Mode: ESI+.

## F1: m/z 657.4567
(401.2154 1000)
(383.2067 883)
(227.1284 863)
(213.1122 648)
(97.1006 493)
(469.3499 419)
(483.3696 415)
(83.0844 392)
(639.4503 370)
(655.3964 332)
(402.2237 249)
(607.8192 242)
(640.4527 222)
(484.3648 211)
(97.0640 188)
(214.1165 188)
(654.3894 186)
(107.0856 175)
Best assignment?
Ion formula probably C36H65O10+. Elutes at 7.8 min.

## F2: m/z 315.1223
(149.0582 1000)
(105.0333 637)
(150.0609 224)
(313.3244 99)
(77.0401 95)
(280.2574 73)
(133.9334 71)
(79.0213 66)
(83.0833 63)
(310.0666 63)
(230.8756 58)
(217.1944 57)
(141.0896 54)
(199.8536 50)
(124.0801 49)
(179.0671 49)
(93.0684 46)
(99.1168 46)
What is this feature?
The ion is C18H19O5+. A better scan would help confirm this. Elutes at 7.8 min.

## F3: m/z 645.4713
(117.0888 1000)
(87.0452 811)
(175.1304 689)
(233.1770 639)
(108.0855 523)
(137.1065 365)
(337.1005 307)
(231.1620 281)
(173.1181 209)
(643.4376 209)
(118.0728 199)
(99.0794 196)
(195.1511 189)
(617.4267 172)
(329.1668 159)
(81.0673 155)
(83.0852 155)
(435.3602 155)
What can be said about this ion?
Ion formula probably C39H65O7+. A better scan would help confirm this. Some main peaks are unassigned, so the spectrum may be mixed. Elutes at 7.9 min.

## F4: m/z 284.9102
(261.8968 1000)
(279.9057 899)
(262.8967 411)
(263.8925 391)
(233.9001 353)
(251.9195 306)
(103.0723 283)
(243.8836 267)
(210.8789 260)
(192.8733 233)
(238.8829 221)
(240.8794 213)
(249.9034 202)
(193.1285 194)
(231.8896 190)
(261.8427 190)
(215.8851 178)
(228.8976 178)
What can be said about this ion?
Reads as inorganic or metal-containing ion. Estimated probability 0.65. Elutes at 7.9 min.

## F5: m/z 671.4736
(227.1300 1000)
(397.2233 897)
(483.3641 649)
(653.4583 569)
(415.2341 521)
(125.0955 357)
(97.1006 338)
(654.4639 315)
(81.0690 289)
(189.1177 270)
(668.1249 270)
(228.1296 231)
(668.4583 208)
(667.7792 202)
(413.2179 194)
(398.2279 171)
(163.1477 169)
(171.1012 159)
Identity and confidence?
The ion is C37H67O10+. A better scan would help confirm this. Elutes at 7.9 min.

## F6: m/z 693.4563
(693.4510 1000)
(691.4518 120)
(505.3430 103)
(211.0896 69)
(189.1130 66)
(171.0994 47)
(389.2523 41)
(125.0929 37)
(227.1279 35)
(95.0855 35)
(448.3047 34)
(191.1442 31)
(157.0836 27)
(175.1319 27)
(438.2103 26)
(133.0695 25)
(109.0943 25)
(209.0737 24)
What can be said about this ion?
The ion is C37H66NaO10+. A better scan would help confirm this. Elutes at 7.9 min.

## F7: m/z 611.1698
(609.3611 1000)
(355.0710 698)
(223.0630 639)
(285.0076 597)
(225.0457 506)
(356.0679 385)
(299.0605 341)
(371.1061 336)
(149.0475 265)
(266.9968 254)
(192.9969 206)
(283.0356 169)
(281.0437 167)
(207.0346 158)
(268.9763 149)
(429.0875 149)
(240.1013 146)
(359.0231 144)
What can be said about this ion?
Reads as siloxane background ion. Estimated probability 0.95. Elutes at 8.0 min.

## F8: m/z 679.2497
(365.1353 1000) "C18H17N6O3+"
(337.1056 538) "C20H17O5+"
(366.1337 116)
(108.0861 104)
(161.0500 60)
(338.1201 59)
(99.0840 53)
(677.4348 53)
(283.1196 51)
(335.0223 51)
(192.1109 49)
(201.1337 49) "C8H17N4O2+"
(153.0539 48) "C8H9O3+"
(220.9801 48)
(189.0043 47)
(278.2147 47)
(636.5392 47)
(137.1048 45)
What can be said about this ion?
Ion formula probably C36H35N6O8+. A better scan would help confirm this. Estimated probability 0.75. Elutes at 8.0 min.

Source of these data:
Sample origin: Homo sapiens
Mass spectrometer: maXis
Material: stool
Extract: ethanol extraction
Recent antibiotic use: <1 week
Data set: CMI - UVA Fecal Metabolomics 10.11.2018
Keywords: CMI, GNPS, Fecal, Metabolomics
Accession: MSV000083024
